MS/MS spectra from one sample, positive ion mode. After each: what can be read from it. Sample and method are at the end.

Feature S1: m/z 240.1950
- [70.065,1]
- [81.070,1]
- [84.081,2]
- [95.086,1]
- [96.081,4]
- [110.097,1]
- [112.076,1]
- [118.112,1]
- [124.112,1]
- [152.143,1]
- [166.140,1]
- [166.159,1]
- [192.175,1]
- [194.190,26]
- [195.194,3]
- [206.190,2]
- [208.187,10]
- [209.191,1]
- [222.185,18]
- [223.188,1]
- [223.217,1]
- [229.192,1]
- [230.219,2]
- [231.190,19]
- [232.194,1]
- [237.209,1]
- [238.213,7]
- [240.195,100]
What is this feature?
Ion formula probably C14H26NO2+. Eluted at 6.2 min.
Assigned peaks: 70.065 C4H8N+ | 81.070 C6H9+ | 84.081 C5H10N+ | 95.086 C7H11+ | 96.081 C6H10N+ | 110.097 C7H12N+ | 152.143 C10H18N+ (C4H8O2 lost) | 166.159 C11H20N+ (C3H6O2 lost) | 194.190 C13H24N+ (CH2O2 lost) | 222.185 C14H24NO+ (H2O lost) | 240.195 precursor

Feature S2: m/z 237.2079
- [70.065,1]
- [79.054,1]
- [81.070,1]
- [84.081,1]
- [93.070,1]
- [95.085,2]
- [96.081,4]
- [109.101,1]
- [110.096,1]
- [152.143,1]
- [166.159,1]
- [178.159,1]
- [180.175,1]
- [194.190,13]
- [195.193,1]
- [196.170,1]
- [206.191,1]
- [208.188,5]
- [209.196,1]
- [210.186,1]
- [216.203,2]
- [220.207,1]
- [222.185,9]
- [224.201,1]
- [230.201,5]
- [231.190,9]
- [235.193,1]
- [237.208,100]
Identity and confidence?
Low-mass fragments fit 166.159 C11H20N+, 152.143 C10H18N+, 110.096 C7H12N+, 96.081 C6H10N+, 84.081 C5H10N+, 70.065 C4H8N+. Eluted at 6.2 min.

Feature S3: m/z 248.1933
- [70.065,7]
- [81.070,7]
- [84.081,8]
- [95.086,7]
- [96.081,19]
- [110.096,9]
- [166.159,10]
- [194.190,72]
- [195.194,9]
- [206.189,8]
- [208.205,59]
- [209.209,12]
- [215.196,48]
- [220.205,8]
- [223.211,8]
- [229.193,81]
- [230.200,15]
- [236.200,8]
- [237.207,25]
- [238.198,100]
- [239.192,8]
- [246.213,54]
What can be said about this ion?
No confident match or formula. Eluted at 6.3 min.

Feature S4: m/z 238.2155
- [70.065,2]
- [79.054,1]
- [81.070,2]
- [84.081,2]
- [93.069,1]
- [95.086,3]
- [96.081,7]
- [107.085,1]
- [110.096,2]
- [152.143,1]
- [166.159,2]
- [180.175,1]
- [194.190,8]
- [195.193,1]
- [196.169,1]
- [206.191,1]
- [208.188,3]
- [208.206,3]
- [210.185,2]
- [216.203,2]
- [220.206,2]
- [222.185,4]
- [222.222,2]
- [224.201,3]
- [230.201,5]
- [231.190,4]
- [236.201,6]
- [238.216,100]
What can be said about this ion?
C15H28NO+; most likely C15H27NO as [M+H]+. No structure assigned. Eluted at 6.3 min.
Assigned peaks: 70.065 C4H8N+ | 79.054 C6H7+ | 81.070 C6H9+ | 84.081 C5H10N+ | 93.069 C7H9+ | 95.086 C7H11+ | 96.081 C6H10N+ | 107.085 C8H11+ | 110.096 C7H12N+ | 152.143 C10H18N+ (C5H10O lost) | 166.159 C11H20N+ (C4H8O lost) | 180.175 C12H22N+ (C3H6O lost) | 194.190 C13H24N+ (C2H4O lost) | 196.169 C12H22NO+ (C3H6 lost) | 206.191 C14H24N+ (CH4O lost) | 208.206 C14H26N+ (CH2O lost) | 210.185 C13H24NO+ (C2H4 lost) | 220.206 C15H26N+ (H2O lost) | 222.185 C14H24NO+ (CH4 lost) | 224.201 C14H26NO+ (CH2 lost) | 238.216 precursor

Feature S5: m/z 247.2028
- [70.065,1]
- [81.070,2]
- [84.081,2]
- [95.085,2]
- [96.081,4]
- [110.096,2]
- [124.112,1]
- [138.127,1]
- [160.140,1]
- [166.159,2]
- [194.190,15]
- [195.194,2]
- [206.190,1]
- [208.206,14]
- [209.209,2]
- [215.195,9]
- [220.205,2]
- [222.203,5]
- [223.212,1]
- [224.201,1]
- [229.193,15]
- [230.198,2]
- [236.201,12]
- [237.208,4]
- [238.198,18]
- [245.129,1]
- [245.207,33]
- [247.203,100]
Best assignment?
Neutral losses: H2O to 229.193. Low-mass fragments fit 81.070 C6H9+. Eluted at 6.3 min.

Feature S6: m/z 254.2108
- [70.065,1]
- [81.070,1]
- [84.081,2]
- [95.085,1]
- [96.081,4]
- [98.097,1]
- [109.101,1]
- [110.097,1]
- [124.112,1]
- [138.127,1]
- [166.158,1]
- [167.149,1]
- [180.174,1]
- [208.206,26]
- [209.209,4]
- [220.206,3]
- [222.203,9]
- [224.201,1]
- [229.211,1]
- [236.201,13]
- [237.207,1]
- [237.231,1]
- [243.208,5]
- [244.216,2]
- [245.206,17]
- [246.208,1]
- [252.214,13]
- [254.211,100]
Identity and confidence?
Composition C15H28NO2+; not identified further. Eluted at 6.4 min.

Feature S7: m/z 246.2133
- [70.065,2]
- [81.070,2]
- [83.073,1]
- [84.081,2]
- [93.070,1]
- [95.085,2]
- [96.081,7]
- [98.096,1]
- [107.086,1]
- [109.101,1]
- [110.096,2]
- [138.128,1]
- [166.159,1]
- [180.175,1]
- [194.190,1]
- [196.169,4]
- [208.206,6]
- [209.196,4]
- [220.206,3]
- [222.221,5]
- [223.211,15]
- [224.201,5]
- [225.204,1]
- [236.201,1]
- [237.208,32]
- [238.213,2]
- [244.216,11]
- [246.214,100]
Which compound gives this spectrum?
Unknown. Eluted at 6.4 min.

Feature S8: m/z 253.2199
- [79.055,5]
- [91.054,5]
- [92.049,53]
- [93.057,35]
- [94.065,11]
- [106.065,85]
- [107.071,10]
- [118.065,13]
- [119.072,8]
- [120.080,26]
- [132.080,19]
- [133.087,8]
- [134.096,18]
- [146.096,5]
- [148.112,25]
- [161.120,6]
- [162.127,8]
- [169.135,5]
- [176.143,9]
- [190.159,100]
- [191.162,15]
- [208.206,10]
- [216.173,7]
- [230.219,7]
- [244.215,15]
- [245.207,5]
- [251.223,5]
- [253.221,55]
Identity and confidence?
No confident match or formula. Eluted at 6.5 min.

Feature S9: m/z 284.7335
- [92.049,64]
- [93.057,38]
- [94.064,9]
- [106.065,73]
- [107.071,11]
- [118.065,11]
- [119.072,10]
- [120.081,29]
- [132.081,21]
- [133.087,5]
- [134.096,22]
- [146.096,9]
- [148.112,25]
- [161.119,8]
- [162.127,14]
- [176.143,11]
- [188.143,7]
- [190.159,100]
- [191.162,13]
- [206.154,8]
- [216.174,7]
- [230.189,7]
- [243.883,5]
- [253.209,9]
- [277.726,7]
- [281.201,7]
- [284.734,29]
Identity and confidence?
Unknown. Eluted at 6.5 min.

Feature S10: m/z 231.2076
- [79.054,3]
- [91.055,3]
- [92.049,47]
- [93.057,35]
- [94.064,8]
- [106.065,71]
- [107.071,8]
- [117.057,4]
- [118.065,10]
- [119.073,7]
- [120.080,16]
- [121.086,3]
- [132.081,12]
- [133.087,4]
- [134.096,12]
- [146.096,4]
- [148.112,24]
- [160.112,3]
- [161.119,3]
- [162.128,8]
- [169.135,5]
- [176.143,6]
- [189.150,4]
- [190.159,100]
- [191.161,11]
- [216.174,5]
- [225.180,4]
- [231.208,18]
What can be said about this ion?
No annotation. Eluted at 6.5 min.

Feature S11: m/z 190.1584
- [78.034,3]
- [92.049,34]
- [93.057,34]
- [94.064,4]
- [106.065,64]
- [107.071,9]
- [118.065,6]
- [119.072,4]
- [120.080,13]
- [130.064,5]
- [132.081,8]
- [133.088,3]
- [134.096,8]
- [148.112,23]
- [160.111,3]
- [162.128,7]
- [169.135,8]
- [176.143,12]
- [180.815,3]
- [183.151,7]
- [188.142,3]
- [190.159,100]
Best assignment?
C13H20N+; most likely C13H19N as [M+H]+. No structure assigned. Likely class: Pyridines and derivatives. Eluted at 6.5 min.
Assigned peaks: 78.034 C5H4N+ | 92.049 C6H6N+ (C7H14 lost) | 94.064 C6H8N+ (C7H12 lost) | 106.065 C7H8N+ (C6H12 lost) | 118.065 C8H8N+ (C5H12 lost)
Ranked candidates for C13H19N [M+H]+: 17% 3-oct-7-enylpyridine, C=CCCCCCCc1cccnc1 | 7% 2-oct-7-enylpyridine, C=CCCCCCCc1ccccn1 | 3% 3-(5-cyclopropylpentyl)pyridine, c1cncc(CCCCCC2CC2)c1 | 73% not listed

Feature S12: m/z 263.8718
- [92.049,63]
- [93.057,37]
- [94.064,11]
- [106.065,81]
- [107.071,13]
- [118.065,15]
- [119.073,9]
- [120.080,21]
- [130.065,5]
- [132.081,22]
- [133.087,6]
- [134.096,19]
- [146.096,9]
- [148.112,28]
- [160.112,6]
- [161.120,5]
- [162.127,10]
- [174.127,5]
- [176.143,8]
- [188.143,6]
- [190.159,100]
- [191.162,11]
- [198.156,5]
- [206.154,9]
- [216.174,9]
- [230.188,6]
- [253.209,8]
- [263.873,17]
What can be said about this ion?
Not annotated. Eluted at 6.6 min.

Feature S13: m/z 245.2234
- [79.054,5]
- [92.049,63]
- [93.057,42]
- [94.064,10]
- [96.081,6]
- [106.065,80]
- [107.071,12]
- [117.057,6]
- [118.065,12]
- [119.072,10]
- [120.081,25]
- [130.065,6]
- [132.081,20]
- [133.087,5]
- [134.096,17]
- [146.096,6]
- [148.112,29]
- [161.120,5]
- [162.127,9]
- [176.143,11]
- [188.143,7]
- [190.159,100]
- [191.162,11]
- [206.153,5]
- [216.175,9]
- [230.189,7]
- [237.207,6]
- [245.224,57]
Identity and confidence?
No annotation. Eluted at 6.7 min.

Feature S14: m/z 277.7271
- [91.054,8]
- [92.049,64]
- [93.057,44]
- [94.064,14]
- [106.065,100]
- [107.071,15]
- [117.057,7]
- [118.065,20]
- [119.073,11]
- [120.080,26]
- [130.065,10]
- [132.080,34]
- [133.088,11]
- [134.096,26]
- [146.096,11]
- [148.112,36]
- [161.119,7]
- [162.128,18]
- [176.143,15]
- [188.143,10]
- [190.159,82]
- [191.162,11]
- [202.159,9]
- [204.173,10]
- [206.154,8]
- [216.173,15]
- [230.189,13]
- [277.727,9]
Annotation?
No annotation. Eluted at 6.7 min.

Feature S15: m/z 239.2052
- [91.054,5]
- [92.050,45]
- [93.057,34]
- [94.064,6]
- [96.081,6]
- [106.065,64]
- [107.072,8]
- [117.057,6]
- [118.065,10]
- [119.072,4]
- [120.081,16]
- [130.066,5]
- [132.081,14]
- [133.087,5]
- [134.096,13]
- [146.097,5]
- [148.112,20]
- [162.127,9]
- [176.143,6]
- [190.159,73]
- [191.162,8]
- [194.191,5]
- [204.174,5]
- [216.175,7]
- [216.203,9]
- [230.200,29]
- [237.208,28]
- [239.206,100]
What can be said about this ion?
Not annotated. Eluted at 6.7 min.

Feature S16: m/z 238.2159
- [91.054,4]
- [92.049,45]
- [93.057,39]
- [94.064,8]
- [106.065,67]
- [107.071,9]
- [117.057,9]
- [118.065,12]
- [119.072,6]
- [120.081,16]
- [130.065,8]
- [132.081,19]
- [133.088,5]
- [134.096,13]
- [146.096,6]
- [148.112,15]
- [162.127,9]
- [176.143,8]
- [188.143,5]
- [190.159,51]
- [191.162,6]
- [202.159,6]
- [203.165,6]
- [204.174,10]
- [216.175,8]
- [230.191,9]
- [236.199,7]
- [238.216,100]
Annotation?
Candidate ion formulas, none certain: C15H28NO+ 0.40. Eluted at 6.8 min.

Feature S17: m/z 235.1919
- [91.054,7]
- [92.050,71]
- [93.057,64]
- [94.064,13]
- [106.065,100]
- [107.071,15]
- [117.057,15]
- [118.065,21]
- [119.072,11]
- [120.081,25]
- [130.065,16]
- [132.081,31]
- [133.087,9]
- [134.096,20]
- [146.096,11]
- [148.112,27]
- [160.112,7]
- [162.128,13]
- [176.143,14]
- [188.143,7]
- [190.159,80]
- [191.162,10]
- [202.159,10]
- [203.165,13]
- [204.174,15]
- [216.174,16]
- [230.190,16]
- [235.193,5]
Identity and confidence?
Neutral losses: CH4O to 203.165. Low-mass fragments fit 118.065 C8H8N+, 106.065 C7H8N+, 92.050 C6H6N+. Candidate ion formulas, none certain: C13H23N4+ 0.15. Eluted at 6.8 min.

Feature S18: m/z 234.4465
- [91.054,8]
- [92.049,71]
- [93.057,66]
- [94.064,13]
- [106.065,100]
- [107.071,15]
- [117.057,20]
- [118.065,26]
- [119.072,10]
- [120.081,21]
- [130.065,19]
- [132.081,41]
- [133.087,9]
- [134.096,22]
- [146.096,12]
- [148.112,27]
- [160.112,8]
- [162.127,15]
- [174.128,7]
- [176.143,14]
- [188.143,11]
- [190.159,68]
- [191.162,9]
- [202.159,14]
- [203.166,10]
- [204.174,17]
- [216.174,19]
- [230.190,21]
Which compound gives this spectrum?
Unknown. Eluted at 6.8 min.

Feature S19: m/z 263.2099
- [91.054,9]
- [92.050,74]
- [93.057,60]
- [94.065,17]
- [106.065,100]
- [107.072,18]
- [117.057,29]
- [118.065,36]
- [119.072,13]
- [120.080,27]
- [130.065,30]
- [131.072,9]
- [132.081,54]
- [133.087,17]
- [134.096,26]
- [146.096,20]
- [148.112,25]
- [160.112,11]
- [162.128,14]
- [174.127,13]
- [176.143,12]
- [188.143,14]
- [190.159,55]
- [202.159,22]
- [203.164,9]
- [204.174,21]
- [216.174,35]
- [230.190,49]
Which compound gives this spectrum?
Low-mass fragments fit 118.065 C8H8N+, 106.065 C7H8N+, 92.050 C6H6N+, 91.054 C7H7+. Candidate ion formulas, none certain: C16H27N2O+ 0.30. Eluted at 6.9 min.

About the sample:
Sample origin: Xestospongia (sponge)
Material: frozen sponge tissue
Method: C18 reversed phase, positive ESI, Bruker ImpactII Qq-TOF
Setting: Solomon Islands
Extract: dichloromethane-methanol (1:1)
Dataset: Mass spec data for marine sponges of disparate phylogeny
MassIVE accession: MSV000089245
